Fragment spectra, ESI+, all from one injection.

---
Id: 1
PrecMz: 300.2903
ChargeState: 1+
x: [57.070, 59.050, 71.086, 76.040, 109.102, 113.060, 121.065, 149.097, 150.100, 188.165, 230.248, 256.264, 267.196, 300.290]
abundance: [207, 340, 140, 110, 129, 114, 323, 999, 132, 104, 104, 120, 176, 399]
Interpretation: Best ion formula, uncertain: C18H38NO2+. Retention 4.5 min.

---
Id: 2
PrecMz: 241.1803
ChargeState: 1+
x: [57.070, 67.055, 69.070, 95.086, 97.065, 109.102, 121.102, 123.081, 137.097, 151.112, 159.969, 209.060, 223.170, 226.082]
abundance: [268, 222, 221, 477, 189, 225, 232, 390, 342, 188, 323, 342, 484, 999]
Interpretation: Composition C14H25O3+; not identified further. Retention 4.5 min.
Peak assignments: 57.070 C4H9+; 67.055 C5H7+; 69.070 C5H9+; 95.086 C7H11+; 97.065 C6H9O+; 109.102 C8H13+; 121.102 C9H13+; 123.081 C8H11O+; 137.097 C9H13O+; 151.112 C10H15O+ loss of C4H10O2; 223.170 C14H23O2+ loss of H2O

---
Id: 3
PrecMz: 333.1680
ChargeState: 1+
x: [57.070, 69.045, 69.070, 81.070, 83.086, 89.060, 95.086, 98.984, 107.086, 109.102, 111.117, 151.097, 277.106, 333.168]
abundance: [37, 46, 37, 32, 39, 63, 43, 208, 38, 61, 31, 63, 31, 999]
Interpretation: Best ion formula, uncertain: C17H26NaO5+. Retention 4.6 min.
Peak assignments: 57.070 C4H9+; 69.070 C5H9+; 81.070 C6H9+; 83.086 C6H11+; 95.086 C7H11+; 107.086 C8H11+; 109.102 C8H13+; 111.117 C8H15+; 151.097 C6H15O4+; 277.106 C13H18NaO5+ loss of C4H8; 333.168 C17H26NaO5+ precursor

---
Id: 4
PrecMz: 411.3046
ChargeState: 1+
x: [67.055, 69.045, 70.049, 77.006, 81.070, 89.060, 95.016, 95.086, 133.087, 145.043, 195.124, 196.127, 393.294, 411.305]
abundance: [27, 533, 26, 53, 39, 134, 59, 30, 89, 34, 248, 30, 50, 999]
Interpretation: Fragments with one fitting formula: 133.087 C6H13O3+, 95.086 C7H11+, 89.060 C4H9O2+, 81.070 C6H9+, 69.045 C3H5N2+, 67.055 C5H7+. Often a marker: 133.087 (polyethylene glycol unit), 89.060 (polyethylene glycol unit); isomers are possible. No formula scored well. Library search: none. Retention 4.6 min.

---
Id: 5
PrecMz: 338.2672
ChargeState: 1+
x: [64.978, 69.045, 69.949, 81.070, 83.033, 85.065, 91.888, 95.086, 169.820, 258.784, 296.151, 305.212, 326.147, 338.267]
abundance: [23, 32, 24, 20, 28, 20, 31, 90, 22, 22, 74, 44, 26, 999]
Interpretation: Composition C18H37NNaO3+; not identified further. Another ion of the same compound would help confirm this. Retention 4.6 min.

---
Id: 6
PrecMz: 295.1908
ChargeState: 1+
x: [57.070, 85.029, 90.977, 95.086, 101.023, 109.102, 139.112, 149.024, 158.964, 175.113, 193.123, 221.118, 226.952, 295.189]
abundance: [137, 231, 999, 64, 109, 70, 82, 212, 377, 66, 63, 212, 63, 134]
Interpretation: Likely formula C17H26O4 ([M+H]+, ion C17H27O4+). Some main peaks are unassigned, so the spectrum may be mixed. Retention 4.6 min.

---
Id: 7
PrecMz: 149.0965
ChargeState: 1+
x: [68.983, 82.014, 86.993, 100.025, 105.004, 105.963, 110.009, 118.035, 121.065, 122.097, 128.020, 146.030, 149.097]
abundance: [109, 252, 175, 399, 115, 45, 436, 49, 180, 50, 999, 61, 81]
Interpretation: Best ion formula, uncertain: C10H13O+. Some main peaks are unassigned, so the spectrum may be mixed. Retention 4.6 min.

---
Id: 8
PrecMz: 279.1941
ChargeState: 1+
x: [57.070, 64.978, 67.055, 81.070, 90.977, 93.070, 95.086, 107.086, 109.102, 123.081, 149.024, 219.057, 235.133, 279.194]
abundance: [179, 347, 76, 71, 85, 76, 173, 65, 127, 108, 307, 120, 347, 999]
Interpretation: Fragments with one fitting formula: 123.081 C8H11O+, 109.102 C8H13+, 107.086 C8H11+, 95.086 C7H11+, 93.070 C7H9+, 81.070 C6H9+, 67.055 C5H7+, 57.070 C4H9+. No formula scored well. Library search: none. Retention 4.6 min.

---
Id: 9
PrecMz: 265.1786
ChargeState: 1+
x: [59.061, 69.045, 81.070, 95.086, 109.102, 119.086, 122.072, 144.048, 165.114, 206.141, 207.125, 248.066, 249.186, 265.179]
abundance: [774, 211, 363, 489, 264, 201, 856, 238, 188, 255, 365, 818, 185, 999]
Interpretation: Fragments with one fitting formula: 165.114 C8H13N4+, 122.072 C6H8N3+, 119.086 C9H11+, 109.102 C8H13+, 95.086 C7H11+, 81.070 C6H9+, 59.061 C2H7N2+. No formula scored well. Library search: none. Retention 4.6 min.

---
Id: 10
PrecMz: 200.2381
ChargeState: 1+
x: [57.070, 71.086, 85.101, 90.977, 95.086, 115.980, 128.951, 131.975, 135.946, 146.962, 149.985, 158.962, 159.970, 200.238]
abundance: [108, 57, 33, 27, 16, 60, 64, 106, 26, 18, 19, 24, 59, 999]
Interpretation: Best ion formula, uncertain: C13H30N+. This spectrum alone may not be enough to confirm it. Retention 4.6 min.

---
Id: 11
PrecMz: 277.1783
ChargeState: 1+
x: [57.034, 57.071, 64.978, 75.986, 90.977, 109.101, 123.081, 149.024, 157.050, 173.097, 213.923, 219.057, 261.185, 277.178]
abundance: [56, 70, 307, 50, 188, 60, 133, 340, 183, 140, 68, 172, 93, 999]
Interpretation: Fragments with one fitting formula: 123.081 C8H11O+, 109.101 C8H13+, 57.071 C4H9+, 57.034 C3H5O+. No formula scored well. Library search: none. Retention 4.6 min.

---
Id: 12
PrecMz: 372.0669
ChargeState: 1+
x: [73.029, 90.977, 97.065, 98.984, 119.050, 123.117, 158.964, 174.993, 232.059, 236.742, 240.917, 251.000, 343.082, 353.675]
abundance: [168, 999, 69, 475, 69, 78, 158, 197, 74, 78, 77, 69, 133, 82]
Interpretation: Likely inorganic or metal-containing ion. Retention 4.6 min.

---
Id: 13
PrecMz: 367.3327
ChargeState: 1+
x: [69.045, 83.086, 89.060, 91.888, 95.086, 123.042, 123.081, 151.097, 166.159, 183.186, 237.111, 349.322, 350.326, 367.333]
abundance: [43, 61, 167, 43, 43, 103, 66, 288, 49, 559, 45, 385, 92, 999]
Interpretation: Likely formula C22H42N2O2 ([M+H]+, ion C22H43N2O2+). Retention 4.6 min.
Possible structures for C22H42N2O2 [M+H]+ (probability): 1,13-diazacyclotetracosane-2,14-dione, O=C1CCCCCCCCCCNC(=O)CCCCCCCCCCN1 49%; not listed 51%
Peak assignments: 69.045 C3H5N2+; 83.086 C6H11+; 95.086 C7H11+; 123.081 C8H11O+; 166.159 C11H20N+; 183.186 C11H23N2+; 349.322 C22H41N2O+ loss of H2O; 367.333 C22H43N2O2+ precursor

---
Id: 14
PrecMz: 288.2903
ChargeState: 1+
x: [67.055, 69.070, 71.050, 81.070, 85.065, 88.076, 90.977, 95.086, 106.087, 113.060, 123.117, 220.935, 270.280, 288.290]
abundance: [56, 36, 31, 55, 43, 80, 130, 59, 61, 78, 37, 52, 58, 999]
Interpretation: Best ion formula, uncertain: C17H38NO2+. Retention 4.6 min.
Possible structures for C17H34O2 [M+NH4]+ (probability): Methyl hexadecanoate, CCCCCCCCCCCCCCCC(=O)OC 26%; FA 17:0, CCCCCCCCCCCCCCCCC(=O)O 16%; not listed 58%
Peak assignments: 67.055 C5H7+; 69.070 C5H9+; 71.050 C4H7O+; 81.070 C6H9+; 85.065 C5H9O+; 88.076 C4H10NO+; 95.086 C7H11+; 106.087 C4H12NO2+; 123.117 C9H15+; 270.280 C17H36NO+ loss of H2O; 288.290 C17H38NO2+ precursor

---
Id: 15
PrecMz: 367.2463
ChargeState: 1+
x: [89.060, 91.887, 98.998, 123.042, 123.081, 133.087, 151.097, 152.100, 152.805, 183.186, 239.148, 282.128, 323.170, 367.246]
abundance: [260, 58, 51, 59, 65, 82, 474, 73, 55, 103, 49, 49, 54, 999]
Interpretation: Best ion formula, uncertain: C19H36NaO5+. Another ion of the same compound would help confirm this. Retention 4.7 min.
Peak assignments: 123.042 C5H8NaO2+; 123.081 C8H11O+; 151.097 C6H15O4+; 367.246 C19H36NaO5+ precursor

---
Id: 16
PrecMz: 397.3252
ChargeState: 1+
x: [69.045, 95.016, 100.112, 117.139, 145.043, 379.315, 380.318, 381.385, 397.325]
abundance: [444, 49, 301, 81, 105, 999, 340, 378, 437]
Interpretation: Precursor loses H2O to 379.315. Fragments with one fitting formula: 117.139 C6H17N2+, 100.112 C6H14N+, 69.045 C3H5N2+. No formula scored well. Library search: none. Retention 4.7 min.

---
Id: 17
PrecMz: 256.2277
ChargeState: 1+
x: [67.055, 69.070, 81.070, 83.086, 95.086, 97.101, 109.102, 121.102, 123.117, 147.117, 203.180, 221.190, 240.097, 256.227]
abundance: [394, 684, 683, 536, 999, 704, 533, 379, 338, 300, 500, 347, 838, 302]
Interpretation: Likely formula C15H26O2 ([M+NH4]+, ion C15H30NO2+). Retention 4.7 min.
Peak assignments: 67.055 C5H7+; 69.070 C5H9+; 81.070 C6H9+; 83.086 C6H11+; 95.086 C7H11+; 97.101 C7H13+; 109.102 C8H13+; 121.102 C9H13+; 123.117 C9H15+; 203.180 C15H23+ loss of 2 H2O + NH3; 221.190 C15H25O+ loss of H2O + NH3; 256.227 C15H30NO2+ precursor

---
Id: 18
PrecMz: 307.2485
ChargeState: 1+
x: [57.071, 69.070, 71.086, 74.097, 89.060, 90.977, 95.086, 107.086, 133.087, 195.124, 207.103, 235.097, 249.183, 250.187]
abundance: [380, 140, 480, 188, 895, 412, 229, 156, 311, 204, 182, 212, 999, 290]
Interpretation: Likely formula C16H34O5 ([M+H]+, ion C16H35O5+). Class: Organooxygen compounds. Retention 4.7 min.
Possible structures for C16H34O5 [M+H]+ (probability): CCCCCCCCOCCOCCOCCOCCO 47%; not listed 53%
Peak assignments: 57.071 C4H9+; 69.070 C5H9+; 71.086 C5H11+; 89.060 C4H9O2+; 95.086 C7H11+; 107.086 C8H11+; 133.087 C6H13O3+; 195.124 C8H19O5+

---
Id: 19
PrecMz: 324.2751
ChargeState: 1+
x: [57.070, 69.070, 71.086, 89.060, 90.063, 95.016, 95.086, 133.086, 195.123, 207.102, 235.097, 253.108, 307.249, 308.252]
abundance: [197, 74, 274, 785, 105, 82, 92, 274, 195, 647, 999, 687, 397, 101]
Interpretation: Likely formula C16H34O5 ([M+NH4]+, ion C16H38NO5+). Some main peaks are unassigned, so the spectrum may be mixed. Retention 4.7 min.

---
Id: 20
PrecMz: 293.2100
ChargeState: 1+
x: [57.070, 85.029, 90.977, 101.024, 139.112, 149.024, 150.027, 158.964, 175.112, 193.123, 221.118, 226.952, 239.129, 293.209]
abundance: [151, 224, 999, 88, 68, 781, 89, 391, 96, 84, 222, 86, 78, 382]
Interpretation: Composition C16H30NaO3+; not identified further. Another ion of the same compound would help confirm this. Retention 4.7 min.

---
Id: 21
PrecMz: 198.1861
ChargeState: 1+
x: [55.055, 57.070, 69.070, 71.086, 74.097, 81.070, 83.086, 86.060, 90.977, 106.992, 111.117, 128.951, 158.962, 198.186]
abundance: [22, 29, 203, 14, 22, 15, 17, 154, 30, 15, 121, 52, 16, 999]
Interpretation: Candidate ion formulas, none certain: C12H24NO+ 0.79. Top candidate: [M+H]+ of C12H23NO. Under C12H24NO+: fragment formulas: 111.117 C8H15+, 86.060 C4H8NO+, 83.086 C6H11+, 81.070 C6H9+, 74.097 C4H12N+, 71.086 C5H11+, 69.070 C5H9+, 57.070 C4H9+, 55.055 C4H7+. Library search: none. Retention 4.8 min.

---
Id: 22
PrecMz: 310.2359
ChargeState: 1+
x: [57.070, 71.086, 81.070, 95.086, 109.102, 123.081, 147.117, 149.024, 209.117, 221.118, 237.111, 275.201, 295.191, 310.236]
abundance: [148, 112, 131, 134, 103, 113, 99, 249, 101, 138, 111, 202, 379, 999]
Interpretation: Composition C16H33NNaO3+; not identified further. Another ion of the same compound would help confirm this. Retention 4.8 min.
Peak assignments: 57.070 C4H9+; 71.086 C5H11+; 81.070 C6H9+; 95.086 C7H11+; 109.102 C8H13+; 123.081 C8H11O+; 147.117 C11H15+; 310.236 C16H33NNaO3+ precursor

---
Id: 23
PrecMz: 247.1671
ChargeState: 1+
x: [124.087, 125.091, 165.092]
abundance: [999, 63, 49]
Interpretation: Best ion formula, uncertain: C12H19N6+. Retention 4.8 min.
Peak assignments: 124.087 C6H10N3+

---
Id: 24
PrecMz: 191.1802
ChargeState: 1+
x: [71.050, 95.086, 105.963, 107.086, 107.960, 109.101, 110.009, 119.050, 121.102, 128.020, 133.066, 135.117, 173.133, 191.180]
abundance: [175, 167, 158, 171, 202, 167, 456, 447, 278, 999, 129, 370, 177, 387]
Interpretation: Composition C14H23+; not identified further. This scan alone may not settle the call. Retention 4.8 min.

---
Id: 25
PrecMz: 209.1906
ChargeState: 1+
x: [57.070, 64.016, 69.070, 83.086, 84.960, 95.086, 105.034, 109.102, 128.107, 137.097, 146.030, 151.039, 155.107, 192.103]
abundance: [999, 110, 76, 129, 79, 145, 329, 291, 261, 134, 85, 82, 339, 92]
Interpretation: Likely formula C14H24O ([M+H]+, ion C14H25O+). Retention 4.8 min.
Peak assignments: 57.070 C4H9+; 69.070 C5H9+; 83.086 C6H11+; 95.086 C7H11+; 109.102 C8H13+; 137.097 C9H13O+ loss of C5H12

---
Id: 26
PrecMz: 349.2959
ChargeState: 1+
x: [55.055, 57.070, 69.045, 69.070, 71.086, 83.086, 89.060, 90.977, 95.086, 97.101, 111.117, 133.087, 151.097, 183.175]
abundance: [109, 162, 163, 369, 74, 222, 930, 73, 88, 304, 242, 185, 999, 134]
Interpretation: [M+H]+ of C19H40O5; a weak lead is 2-[2-[2-(2-undecoxyethoxy)ethoxy]ethoxy]ethanol, CCCCCCCCCCCOCCOCCOCCOCCO or something close to it. Retention 4.9 min.
Peak assignments: 55.055 C4H7+; 57.070 C4H9+; 69.070 C5H9+; 71.086 C5H11+; 83.086 C6H11+; 95.086 C7H11+; 97.101 C7H13+; 111.117 C8H15+; 151.097 C6H15O4+; 183.175 C12H23O+

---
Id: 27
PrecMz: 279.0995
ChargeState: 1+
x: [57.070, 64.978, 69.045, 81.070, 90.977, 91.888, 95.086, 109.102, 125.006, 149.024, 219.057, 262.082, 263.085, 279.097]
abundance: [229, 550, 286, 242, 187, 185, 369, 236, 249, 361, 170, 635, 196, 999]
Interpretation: Fragments with one fitting formula: 109.102 C8H13+, 95.086 C7H11+, 81.070 C6H9+, 69.045 C3H5N2+, 57.070 C4H9+. No formula scored well. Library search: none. Retention 4.9 min.

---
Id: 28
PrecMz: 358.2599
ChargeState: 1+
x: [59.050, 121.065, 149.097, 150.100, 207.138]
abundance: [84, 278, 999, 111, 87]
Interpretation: Candidate ion formulas, none certain: C19H36NO5+ 0.61. Under C19H36NO5+: fragments: 149.097 C10H13O+, 121.065 C8H9O+, 59.050 C3H7O+. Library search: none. Retention 4.9 min.

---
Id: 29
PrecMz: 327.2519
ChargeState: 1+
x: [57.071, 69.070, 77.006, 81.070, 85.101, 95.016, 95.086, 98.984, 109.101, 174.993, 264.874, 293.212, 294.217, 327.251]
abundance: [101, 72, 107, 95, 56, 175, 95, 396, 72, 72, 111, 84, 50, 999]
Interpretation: Fragments with one fitting formula: 109.101 C8H13+, 95.086 C7H11+, 85.101 C6H13+, 81.070 C6H9+, 69.070 C5H9+, 57.071 C4H9+. No formula scored well. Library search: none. Retention 4.9 min.

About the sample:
Instrument: Q Exactive
Run type: blank
Method: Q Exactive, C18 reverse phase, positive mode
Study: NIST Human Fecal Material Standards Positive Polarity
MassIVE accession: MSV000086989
